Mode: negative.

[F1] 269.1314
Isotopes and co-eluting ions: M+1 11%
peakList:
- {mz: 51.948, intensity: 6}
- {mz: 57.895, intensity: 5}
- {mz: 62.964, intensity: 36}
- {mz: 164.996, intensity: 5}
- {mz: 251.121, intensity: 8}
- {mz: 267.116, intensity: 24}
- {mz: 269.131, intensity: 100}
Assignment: Best ion formula, uncertain: C14H22O3P-. (p = 0.68). tR 10.0 min. Energy setting: 35.
Candidates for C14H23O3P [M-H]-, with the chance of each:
- 8-phenyloctylphosphonic acid, O=P(O)(O)CCCCCCCCc1ccccc1 0.19
- 8-phenyloctyl dihydrogen phosphite, OP(O)OCCCCCCCCc1ccccc1 0.04
- something else 0.77

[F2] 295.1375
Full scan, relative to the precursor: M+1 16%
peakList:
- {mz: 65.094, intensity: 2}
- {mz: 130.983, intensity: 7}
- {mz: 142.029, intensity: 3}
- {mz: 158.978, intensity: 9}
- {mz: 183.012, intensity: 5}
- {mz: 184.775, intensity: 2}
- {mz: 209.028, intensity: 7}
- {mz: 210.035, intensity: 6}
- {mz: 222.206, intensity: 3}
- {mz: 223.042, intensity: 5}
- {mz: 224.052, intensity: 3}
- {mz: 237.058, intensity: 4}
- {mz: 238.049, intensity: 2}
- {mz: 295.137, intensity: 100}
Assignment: The ion is C16H23O3S-. (p = 0.97). tR 10.0 min. Energy setting: 35.
Fragment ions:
- 295.137 precursor
- 237.058 C12H13O3S- loss of C4H10
- 224.052 C11H12O3S-•
- 223.042 C11H11O3S- loss of C5H12
- 210.035 C10H10O3S-•
- 209.028 C10H9O3S- loss of C6H14
- 183.012 C8H7O3S-

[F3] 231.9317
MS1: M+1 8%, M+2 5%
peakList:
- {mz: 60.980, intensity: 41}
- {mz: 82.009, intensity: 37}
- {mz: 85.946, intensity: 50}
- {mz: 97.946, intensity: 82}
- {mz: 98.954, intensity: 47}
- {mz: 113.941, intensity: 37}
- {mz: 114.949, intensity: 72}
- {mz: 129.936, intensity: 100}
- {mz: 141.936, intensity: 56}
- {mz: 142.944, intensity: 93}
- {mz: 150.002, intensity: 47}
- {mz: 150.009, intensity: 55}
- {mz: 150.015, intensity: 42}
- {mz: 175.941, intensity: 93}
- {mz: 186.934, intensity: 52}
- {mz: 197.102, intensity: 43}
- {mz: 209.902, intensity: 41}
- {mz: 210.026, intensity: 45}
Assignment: Likely inorganic or metal-containing ion. (p = 0.80). tR 10.0 min. Energy setting: 35.

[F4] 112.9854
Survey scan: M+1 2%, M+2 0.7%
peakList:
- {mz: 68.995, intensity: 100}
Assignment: Likely Trifluoroacetic acid, O=C(O)C(F)(F)F (C2HF3O2, [M-H]-). Class: Carboxylic acids and derivatives. (p = 0.81). tR 10.0 min. Energy setting: 35.
Fragment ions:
- 68.995 CF3- loss of CO2
Candidates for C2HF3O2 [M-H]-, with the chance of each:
- Trifluoroacetic acid, O=C(O)C(F)(F)F 0.81
- something else 0.19

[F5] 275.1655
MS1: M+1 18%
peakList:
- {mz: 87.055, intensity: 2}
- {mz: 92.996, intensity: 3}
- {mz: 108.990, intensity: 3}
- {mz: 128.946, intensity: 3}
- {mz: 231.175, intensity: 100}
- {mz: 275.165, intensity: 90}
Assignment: Likely formula C17H24O3 ([M-H]-, ion C17H23O3-). (p = 0.88). tR 10.1 min. Energy setting: 35.
Fragment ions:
- 275.165 precursor
- 231.175 C16H23O- loss of CO2
Candidates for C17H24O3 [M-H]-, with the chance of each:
- 3,5-Di-tert-butyl-4-hydroxycinnamic acid, (E)-, CC(C)(C)c1cc(C=CC(=O)O)cc(C(C)(C)C)c1O 0.35
- something else 0.65

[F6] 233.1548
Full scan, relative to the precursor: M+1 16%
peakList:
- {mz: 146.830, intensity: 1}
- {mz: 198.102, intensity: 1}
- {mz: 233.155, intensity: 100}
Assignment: Best ion formula, uncertain: C15H21O2-. This scan alone may not settle the call. tR 10.1 min. Energy setting: 35.

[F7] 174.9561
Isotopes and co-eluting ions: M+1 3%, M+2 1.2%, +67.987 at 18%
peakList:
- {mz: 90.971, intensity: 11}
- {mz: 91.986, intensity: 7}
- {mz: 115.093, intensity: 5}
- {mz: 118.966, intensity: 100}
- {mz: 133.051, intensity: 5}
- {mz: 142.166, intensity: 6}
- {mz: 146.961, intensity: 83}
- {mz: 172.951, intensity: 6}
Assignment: Probably not a sample metabolite as such: calcium adduct ion, CaC3H3O6-. (p = 0.89). tR 10.1 min. Energy setting: 35.

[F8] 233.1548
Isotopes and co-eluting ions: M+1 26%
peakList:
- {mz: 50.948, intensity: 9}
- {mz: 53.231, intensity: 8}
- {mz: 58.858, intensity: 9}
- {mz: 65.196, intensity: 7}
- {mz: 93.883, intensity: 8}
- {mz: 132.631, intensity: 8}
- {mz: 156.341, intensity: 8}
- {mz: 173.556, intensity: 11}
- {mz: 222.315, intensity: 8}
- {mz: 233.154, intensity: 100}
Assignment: Best ion formula, uncertain: C15H21O2-. This scan alone may not settle the call. tR 10.1 min. Energy setting: 35.

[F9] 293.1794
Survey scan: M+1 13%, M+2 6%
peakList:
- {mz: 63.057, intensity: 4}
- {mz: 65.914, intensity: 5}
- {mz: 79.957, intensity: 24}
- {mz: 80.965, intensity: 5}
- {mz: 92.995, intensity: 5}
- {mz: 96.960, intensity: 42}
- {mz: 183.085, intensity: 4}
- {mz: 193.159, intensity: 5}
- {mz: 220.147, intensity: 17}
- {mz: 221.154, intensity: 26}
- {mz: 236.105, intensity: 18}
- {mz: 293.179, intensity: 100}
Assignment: Likely formula C14H30O4S ([M-H]-, ion C14H29O4S-). Class: Organic sulfuric acids and derivatives. (p = 0.96). tR 10.2 min. Energy setting: 35.
Fragment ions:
- 293.179 precursor
- 221.154 C14H21O2- loss of H8O2S
- 193.159 C13H21O-
- 96.960 HO4S-
- 80.965 HO3S-
Candidates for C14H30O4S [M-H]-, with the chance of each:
- Myristyl sulfate, CCCCCCCCCCCCCCOS(=O)(=O)O 0.30
- sodium-tetradecyl-sulfate, CCCCC(CC)CCC(CC(C)C)OS(=O)(=O)O 0.11
- something else 0.59

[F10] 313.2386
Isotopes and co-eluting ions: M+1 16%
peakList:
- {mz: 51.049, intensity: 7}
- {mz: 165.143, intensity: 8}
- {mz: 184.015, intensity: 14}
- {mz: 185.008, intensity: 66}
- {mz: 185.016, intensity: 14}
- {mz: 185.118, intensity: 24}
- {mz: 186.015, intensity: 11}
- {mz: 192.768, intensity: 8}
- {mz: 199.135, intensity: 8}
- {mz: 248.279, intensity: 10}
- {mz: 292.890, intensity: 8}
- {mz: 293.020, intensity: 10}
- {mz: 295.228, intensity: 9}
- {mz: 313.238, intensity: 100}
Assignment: Likely formula C18H34O4 ([M-H]-, ion C18H33O4-). tR 10.2 min. Energy setting: 35.

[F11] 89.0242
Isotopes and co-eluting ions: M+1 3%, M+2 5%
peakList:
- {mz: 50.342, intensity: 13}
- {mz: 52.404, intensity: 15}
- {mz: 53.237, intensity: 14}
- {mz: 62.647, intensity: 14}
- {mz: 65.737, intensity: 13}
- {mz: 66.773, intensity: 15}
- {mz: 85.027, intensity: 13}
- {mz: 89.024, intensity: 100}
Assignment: Best ion formula, uncertain: C3H5O3-. Possibly formed in the source. tR 10.2 min. Energy setting: 35.

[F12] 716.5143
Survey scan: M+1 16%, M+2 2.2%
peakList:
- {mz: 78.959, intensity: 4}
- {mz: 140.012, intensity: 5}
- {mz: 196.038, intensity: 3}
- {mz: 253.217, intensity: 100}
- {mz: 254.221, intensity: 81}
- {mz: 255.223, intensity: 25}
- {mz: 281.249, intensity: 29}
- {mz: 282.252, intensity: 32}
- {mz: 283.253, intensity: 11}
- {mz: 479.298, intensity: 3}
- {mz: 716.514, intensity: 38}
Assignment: The ion is C39H73NO8P-. The selected precursor is its M+2 isotope peak. tR 10.2 min. Energy setting: 35.

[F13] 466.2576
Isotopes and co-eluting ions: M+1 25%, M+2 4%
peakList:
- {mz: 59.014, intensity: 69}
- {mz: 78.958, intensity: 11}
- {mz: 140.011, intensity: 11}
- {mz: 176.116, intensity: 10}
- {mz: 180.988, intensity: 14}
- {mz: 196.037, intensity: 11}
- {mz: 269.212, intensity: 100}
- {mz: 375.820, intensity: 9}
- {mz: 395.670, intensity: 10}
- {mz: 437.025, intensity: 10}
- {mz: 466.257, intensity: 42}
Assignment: A weak lead: PE 16:0, C21H42NO8P, [M-H]-. (p = 0.92). tR 10.2 min. Energy setting: 35.
Fragment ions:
- 466.257 precursor
- 269.212 C16H29O3-
- 196.037 C5H11NO5P-
- 140.011 C2H7NO4P-
- 78.958 O3P-
- 59.014 C2H3O2-

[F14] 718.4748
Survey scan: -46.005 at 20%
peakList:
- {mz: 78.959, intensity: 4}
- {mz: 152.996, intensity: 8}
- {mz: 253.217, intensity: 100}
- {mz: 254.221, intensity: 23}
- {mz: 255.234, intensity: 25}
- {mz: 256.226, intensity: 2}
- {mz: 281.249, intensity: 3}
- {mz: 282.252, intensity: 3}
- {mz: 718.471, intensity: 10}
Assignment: The ion is C38H70O10P-. Class: Glycerophospholipids. The selected precursor is its M+1 isotope peak. (p = 0.95). tR 10.2 min. Energy setting: 35.

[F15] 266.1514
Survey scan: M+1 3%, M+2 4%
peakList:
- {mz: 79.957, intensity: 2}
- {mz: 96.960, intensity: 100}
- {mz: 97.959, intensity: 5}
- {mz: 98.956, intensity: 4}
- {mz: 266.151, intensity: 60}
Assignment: Likely Dodecyl sulfate, CCCCCCCCCCCCOS(=O)(=O)O or a close isomer (C12H26O4S, [M-H]-). The selected precursor is its M+1 isotope peak. (p = 0.85). tR 10.2 min. Energy setting: 35.

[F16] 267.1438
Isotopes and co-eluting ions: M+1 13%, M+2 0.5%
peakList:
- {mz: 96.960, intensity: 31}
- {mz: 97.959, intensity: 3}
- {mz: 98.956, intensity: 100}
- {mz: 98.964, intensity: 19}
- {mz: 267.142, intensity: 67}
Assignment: Likely inorganic or metal-containing ion. (p = 0.80). tR 10.3 min. Energy setting: 35.

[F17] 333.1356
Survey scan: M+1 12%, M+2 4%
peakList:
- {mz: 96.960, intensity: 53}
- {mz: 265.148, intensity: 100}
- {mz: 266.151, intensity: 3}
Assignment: Likely Dodecyl sulfate, CCCCCCCCCCCCOS(=O)(=O)O or a close isomer (C12H26O4S, [M-H+HCOONa]-). Class: Organic sulfuric acids and derivatives. This ion alone may not settle the call. (p = 0.74). tR 10.3 min. Energy setting: 35.
Fragment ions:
- 265.148 C12H25O4S- loss of CHNaO2
- 96.960 HO4S-

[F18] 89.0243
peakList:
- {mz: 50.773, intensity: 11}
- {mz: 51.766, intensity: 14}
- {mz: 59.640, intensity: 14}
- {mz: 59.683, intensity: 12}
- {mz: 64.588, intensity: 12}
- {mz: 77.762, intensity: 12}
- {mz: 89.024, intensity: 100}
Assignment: The ion is C3H5O3-. Possibly formed in the source. tR 10.3 min. Energy setting: 35.

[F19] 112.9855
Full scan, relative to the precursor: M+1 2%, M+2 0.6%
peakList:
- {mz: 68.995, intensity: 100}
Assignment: Likely Trifluoroacetic acid, O=C(O)C(F)(F)F (C2HF3O2, [M-H]-). Class: Carboxylic acids and derivatives. (p = 0.81). tR 10.3 min. Energy setting: 35.
Fragment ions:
- 68.995 CF3- loss of CO2
Candidates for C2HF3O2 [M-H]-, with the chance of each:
- Trifluoroacetic acid, O=C(O)C(F)(F)F 0.81
- something else 0.19

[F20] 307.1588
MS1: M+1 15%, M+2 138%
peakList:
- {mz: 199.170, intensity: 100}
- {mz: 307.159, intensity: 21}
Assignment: Tentatively 2-dodecanoyloxyethanesulfonic acid, CCCCCCCCCCCC(=O)OCCS(=O)(=O)O or a related isomer (C14H28O5S, [M-H]-). Class: Fatty Acyls. (p = 0.51). tR 10.3 min. Energy setting: 35.
Fragment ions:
- 307.159 precursor
- 199.170 C12H23O2-
Candidates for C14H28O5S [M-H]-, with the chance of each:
- 2-dodecanoyloxyethanesulfonic acid, CCCCCCCCCCCC(=O)OCCS(=O)(=O)O 0.51
- something else 0.49

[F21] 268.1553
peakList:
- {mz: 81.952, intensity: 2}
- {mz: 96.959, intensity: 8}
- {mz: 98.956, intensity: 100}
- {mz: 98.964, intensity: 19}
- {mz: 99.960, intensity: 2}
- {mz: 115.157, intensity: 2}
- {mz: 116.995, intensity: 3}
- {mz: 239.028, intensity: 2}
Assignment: Likely inorganic or metal-containing ion. (p = 0.80) The spectrum may be mixed. tR 10.3 min. Energy setting: 35.

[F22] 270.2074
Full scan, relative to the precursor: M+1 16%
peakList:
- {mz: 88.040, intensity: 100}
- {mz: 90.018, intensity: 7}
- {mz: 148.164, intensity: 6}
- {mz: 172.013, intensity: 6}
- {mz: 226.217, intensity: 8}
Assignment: Tentatively N-Dodecanoyl-N-methylglycine, CCCCCCCCCCCC(=O)N(C)CC(=O)O or a related isomer (C15H29NO3, [M-H]-). Class: Carboxylic acids and derivatives. (p = 0.52). tR 10.3 min. Energy setting: 35.
Fragment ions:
- 226.217 C14H28NO- loss of CO2
- 88.040 C3H6NO2-
Candidates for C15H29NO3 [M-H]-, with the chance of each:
- N-Dodecanoyl-N-methylglycine, CCCCCCCCCCCC(=O)N(C)CC(=O)O 0.48
- 2-(dodecanoylamino)propanoic acid, CCCCCCCCCCCC(=O)NC(C)C(=O)O 0.10
- something else 0.42

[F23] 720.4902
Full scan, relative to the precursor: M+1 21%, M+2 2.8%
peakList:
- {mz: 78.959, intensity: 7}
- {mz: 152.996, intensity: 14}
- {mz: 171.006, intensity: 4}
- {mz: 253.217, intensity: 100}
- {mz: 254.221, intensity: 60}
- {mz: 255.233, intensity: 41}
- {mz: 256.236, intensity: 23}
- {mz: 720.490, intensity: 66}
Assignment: Best ion formula, uncertain: C38H72O10P-. tR 10.3 min. Energy setting: 35.

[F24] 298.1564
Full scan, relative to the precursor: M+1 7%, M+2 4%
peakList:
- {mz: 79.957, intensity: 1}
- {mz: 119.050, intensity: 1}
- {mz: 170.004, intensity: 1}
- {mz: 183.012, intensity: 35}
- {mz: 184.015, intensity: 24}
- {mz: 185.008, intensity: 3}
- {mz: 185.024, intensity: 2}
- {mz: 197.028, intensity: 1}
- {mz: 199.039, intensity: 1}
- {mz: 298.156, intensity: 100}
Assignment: Likely formula C16H26O3S ([M-H]-, ion C16H25O3S-). Class: Benzene and substituted derivatives. The selected precursor is its M+1 isotope peak. (p = 0.93). tR 10.4 min. Energy setting: 35.

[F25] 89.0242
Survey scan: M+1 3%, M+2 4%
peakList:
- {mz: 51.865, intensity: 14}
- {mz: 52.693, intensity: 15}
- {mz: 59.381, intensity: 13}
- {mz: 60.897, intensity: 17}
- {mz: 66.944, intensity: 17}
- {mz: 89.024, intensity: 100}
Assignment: Best ion formula, uncertain: C3H5O3-. Possibly formed in the source. tR 10.4 min. Energy setting: 35.

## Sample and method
Organism: Vibrio cholerae
Mass spectrometer: Thermo Fusion Orbitrap
Sample: strain: N16961 background; material: bacterial cells; method: rp neg
Dataset: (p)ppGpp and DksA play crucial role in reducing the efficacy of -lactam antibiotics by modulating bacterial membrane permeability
